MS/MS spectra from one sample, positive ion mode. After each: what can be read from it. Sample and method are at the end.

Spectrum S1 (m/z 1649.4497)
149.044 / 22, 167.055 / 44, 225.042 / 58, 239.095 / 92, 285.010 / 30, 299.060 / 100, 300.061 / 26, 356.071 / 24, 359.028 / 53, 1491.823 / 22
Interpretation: Likely siloxane background ion. Estimated probability 0.95. RT = 15.0 min

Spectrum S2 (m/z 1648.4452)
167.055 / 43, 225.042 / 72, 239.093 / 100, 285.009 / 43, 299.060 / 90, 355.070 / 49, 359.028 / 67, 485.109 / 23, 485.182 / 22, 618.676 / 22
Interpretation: Likely siloxane background ion. Estimated probability 0.95. RT = 14.6 min

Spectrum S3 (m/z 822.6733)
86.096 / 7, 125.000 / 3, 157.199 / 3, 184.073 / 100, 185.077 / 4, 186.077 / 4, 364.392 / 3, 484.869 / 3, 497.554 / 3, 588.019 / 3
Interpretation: Best ion formula, uncertain: C47H94NNaO6P+. This ion alone may not settle the call. Estimated probability 0.70. RT = 14.8 min.
Annotated peaks: 86.096 = C5H12N+

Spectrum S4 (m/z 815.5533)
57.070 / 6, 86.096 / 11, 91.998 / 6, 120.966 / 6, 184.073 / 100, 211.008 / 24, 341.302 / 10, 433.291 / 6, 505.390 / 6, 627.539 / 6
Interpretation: Small ions: 86.096 C5H12N+, 57.070 C4H9+. RT = 15.3 min

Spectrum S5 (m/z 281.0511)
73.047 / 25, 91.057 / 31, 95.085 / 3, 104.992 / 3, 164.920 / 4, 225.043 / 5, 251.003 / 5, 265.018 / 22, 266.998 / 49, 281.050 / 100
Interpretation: Likely siloxane background ion. Estimated probability 0.95. RT = 15.3 min

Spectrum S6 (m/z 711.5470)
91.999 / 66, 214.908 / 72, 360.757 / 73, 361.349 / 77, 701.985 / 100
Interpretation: Composition C47H76KO2+; not identified further. This ion alone may not settle the call. Some main peaks are unassigned, so the spectrum may be mixed. RT = 14.7 min

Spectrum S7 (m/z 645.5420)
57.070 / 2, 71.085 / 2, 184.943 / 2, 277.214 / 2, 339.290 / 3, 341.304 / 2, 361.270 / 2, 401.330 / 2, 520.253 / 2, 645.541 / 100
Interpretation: Best ion formula, uncertain: C39H74NaO5+. Estimated probability 0.62. RT = 14.8 min.
Annotated peaks: 57.070 = C4H9+ | 71.085 = C5H11+ | 277.214 = C16H30NaO2+ | 339.290 = C21H39O3+ | 341.304 = C21H41O3+ | 361.270 = C21H38NaO3+ | 645.541 = precursor

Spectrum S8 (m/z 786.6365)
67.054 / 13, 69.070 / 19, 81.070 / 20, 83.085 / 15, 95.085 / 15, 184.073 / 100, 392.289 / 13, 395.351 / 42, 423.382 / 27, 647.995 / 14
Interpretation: Best ion formula, uncertain: C45H89NO7P+. Likely class: Glycerophospholipids. Estimated probability 0.87. RT = 15.1 min.
Annotated peaks: 67.054 = C5H7+ | 69.070 = C5H9+ | 81.070 = C6H9+ | 83.085 = C6H11+ | 95.085 = C7H11+ | 184.073 = C5H15NO4P+ | 395.351 = C25H47O3+ | 423.382 = C27H51O3+

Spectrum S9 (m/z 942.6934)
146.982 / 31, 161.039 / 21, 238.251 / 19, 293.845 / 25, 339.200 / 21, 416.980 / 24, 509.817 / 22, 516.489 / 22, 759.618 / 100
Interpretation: Likely the lipid PC 46:5 (C54H98NO8P, [M+Na]+). This ion alone may not settle the call. Estimated probability 0.87. RT = 15.1 min.
Annotated peaks: 146.982 = C2H5NaO4P+

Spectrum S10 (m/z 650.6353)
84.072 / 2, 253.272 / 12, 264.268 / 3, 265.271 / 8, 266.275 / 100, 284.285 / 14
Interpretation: Best ion formula, uncertain: C42H82NO3+. The selected precursor is its M+2 isotope peak. RT = 14.5 min

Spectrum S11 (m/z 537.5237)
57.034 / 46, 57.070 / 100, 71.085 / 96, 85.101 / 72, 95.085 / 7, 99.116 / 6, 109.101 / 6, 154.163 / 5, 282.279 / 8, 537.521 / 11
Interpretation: Best ion formula, uncertain: C35H69O3+. Estimated probability 0.60. RT = 14.5 min.
Annotated peaks: 57.034 = C3H5O+ | 57.070 = C4H9+ | 71.085 = C5H11+ | 85.101 = C6H13+ | 95.085 = C7H11+ | 99.116 = C7H15+ | 109.101 = C8H13+ | 537.521 = precursor

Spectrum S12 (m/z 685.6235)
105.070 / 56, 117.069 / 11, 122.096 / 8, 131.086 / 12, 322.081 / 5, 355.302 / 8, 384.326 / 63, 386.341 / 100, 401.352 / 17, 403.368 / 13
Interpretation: Best ion formula, uncertain: C44H81N2O3+. Estimated probability 0.67. RT = 15.4 min.
Possible structures for C44H80N2O3 [M+H]+ (probability): 15% CCCCCCCCCCCCCCCCCC(=O)NCc1cccc(CNC(=O)CCCCCCCCCCC(O)CCCCCC)c1 | 4% CCCCCCCCCCCCCCCCCC(=O)NCc1ccc(CNC(=O)CCCCCCCCCCC(O)CCCCCC)cc1 (in silico) | 81% something else
Annotated peaks: 105.070 = C8H9+ | 117.069 = C9H9+ | 122.096 = C8H12N+ | 131.086 = C10H11+ | 384.326 = C26H42NO+ | 386.341 = C26H44NO+ | 401.352 = C26H45N2O+ | 403.368 = C26H47N2O+

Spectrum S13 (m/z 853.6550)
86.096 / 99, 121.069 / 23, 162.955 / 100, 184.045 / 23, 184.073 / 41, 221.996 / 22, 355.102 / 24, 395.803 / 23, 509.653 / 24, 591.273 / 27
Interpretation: Likely the lipid SM 42:1;O2 (C47H95N2O6P, [M+K]+). This ion alone may not settle the call. Estimated probability 0.85. RT = 14.3 min.
Annotated peaks: 86.096 = C5H12N+ | 162.955 = C2H5KO4P+

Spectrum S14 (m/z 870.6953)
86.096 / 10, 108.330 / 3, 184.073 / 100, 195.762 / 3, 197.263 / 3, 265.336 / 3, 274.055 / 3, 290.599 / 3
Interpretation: C50H97NO8P+; most likely C50H96NO8P as [M+H]+. No structure assigned. Likely class: Glycerophospholipids. Estimated probability 0.88. RT = 15.2 min.
Annotated peaks: 86.096 = C5H12N+ | 184.073 = C5H15NO4P+

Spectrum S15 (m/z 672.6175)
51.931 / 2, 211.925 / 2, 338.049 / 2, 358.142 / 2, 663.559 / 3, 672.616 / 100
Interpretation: Likely inorganic or metal-containing ion. Estimated probability 0.65. RT = 14.6 min

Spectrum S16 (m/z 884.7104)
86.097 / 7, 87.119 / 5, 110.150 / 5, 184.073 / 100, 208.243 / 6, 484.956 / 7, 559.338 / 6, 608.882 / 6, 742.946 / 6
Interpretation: Best ion formula, uncertain: C51H99NO8P+. Likely class: Glycerophospholipids. Estimated probability 0.65. RT = 15.4 min.
Annotated peaks: 86.097 = C5H12N+ | 184.073 = C5H15NO4P+ | 559.338 = C29H52O8P+

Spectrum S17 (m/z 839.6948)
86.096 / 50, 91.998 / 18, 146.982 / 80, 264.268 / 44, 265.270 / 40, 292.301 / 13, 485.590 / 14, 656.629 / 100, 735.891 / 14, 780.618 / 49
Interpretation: Likely the lipid SM 42:0;O2 (C47H97N2O6P, [M+Na]+). This ion alone may not settle the call. Estimated probability 0.79. RT = 14.9 min.
Annotated peaks: 86.096 = C5H12N+ | 146.982 = C2H5NaO4P+ | 264.268 = C18H34N+ | 292.301 = C20H38N+ | 656.629 = C42H83NNaO2+

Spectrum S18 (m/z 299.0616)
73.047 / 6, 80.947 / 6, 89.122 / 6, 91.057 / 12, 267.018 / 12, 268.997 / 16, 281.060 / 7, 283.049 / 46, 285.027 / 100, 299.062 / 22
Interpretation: No annotation. RT = 15.0 min

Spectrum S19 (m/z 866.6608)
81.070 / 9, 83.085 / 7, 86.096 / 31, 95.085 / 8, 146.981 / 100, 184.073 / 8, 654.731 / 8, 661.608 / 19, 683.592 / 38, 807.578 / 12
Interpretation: Likely the lipid PC 40:1 (C48H94NO8P, [M+Na]+). This ion alone may not settle the call. Estimated probability 0.82. RT = 14.7 min.
Annotated peaks: 81.070 = C6H9+ | 83.085 = C6H11+ | 86.096 = C5H12N+ | 95.085 = C7H11+ | 146.981 = C2H5NaO4P+ | 661.608 = C41H82NaO4+ | 683.592 = C43H80NaO4+

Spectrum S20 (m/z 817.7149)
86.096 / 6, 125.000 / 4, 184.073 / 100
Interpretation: C47H98N2O6P+; most likely C47H97N2O6P as [M+H]+. No structure assigned. Likely class: Sphingolipids. Estimated probability 0.89. RT = 14.8 min.
Annotated peaks: 86.096 = C5H12N+ | 184.073 = C5H15NO4P+

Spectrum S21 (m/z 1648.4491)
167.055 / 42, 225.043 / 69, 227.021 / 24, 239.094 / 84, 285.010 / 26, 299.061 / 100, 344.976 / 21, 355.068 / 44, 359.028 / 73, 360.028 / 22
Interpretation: Likely siloxane background ion. Estimated probability 0.95. RT = 14.7 min

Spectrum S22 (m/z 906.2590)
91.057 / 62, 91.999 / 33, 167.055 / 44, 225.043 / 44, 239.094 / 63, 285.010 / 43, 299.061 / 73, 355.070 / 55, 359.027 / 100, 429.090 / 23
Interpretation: Likely siloxane background ion. Estimated probability 0.95. RT = 14.8 min

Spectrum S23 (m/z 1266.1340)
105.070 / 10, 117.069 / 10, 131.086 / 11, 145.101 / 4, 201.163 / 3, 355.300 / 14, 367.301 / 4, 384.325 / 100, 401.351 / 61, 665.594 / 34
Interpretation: Small ions: 131.086 C10H11+, 117.069 C9H9+, 105.070 C8H9+. RT = 15.1 min

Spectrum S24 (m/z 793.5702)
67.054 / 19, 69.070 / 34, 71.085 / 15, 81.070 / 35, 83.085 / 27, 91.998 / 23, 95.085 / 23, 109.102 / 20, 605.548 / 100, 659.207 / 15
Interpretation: Small ions: 109.102 C8H13+, 95.085 C7H11+, 83.085 C6H11+, 81.070 C6H9+, 71.085 C5H11+, 69.070 C5H9+, 67.054 C5H7+. RT = 15.2 min

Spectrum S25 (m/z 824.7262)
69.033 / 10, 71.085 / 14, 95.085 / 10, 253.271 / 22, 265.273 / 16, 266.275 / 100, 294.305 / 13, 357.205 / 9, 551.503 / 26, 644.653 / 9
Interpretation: Small ions: 95.085 C7H11+, 71.085 C5H11+, 69.033 C4H5O+. RT = 15.2 min

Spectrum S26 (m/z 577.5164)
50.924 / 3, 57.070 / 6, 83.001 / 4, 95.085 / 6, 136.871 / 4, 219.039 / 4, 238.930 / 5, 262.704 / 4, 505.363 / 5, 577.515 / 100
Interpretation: Composition C35H70NaO4+; not identified further. This ion alone may not settle the call. RT = 14.5 min

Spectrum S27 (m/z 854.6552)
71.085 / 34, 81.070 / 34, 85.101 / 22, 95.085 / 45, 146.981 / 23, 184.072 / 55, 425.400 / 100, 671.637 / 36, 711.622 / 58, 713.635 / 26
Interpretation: Mass differences fit C2H8NO4P to 713.635. Small ions: 95.085 C7H11+, 85.101 C6H13+, 81.070 C6H9+, 71.085 C5H11+. RT = 14.8 min

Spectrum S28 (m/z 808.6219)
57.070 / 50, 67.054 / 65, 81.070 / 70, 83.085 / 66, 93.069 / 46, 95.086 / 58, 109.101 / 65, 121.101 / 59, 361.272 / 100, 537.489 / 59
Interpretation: Likely the lipid PE O-42:5 (C47H86NO7P, [M+H]+). This scan alone may not settle the call. Estimated probability 0.87. RT = 14.4 min.
Annotated peaks: 57.070 = C4H9+ | 67.054 = C5H7+ | 81.070 = C6H9+ | 83.085 = C6H11+ | 93.069 = C7H9+ | 95.086 = C7H11+ | 109.101 = C8H13+ | 121.101 = C9H13+ | 361.272 = C23H37O3+ | 537.489 = C37H63NO+•

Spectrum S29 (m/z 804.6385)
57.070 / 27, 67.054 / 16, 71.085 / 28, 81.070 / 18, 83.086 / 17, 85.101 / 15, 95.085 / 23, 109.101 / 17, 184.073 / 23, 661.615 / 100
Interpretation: Small ions: 109.101 C8H13+, 95.085 C7H11+, 85.101 C6H13+, 83.086 C6H11+, 81.070 C6H9+, 71.085 C5H11+, 67.054 C5H7+, 57.070 C4H9+. RT = 14.7 min

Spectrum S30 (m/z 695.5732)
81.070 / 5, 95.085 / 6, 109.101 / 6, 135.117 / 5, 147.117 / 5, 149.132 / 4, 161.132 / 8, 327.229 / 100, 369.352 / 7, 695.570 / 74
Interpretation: Likely the lipid CE 20:4 (C47H76O2, [M+Na]+). Estimated probability 0.79. RT = 14.7 min.
Annotated peaks: 81.070 = C6H9+ | 95.085 = C7H11+ | 109.101 = C8H13+ | 135.117 = C10H15+ | 147.117 = C11H15+ | 161.132 = C12H17+ | 327.229 = C20H32NaO2+ | 369.352 = C27H45+ | 695.570 = precursor

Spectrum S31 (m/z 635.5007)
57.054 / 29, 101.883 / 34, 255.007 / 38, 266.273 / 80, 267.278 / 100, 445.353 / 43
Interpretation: Composition C37H72KO5+; not identified further. This ion alone may not settle the call. Some main peaks are unassigned, so the spectrum may be mixed. RT = 14.6 min

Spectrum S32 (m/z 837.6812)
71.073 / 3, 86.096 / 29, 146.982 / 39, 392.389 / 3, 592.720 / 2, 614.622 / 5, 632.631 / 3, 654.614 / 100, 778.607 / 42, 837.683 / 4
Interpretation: Likely the lipid SM 42:1;O2 (C47H95N2O6P, [M+Na]+). Estimated probability 0.84. RT = 14.4 min.
Annotated peaks: 86.096 = C5H12N+ | 146.982 = C2H5NaO4P+ | 654.614 = C42H81NNaO2+ | 778.607 = C44H86NNaO6P+ | 837.683 = precursor

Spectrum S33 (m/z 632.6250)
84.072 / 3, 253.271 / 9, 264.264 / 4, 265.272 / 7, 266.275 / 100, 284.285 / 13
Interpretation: Best ion formula, uncertain: C42H80NO2+. The selected precursor is its M+2 isotope peak. RT = 14.6 min

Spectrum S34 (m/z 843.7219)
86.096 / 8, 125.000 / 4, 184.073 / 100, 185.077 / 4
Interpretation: Likely the lipid SM 44:2;O2 (C49H97N2O6P, [M+H]+). The selected precursor is its M+2 isotope peak. Estimated probability 0.88. RT = 14.4 min

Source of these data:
Organism or sample type: Homo sapiens
Mass spectrometer: Thermo Q Exactive Orbitrap
Preparation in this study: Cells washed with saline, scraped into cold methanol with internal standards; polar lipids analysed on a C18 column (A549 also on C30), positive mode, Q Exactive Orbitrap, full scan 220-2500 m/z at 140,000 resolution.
Material: lung cancer cells
Method: reversed phase C18, positive mode
Time: 24 hours
Treatment: 13C3 serine tracer
Strain: A549
Genotype: wild type
Project: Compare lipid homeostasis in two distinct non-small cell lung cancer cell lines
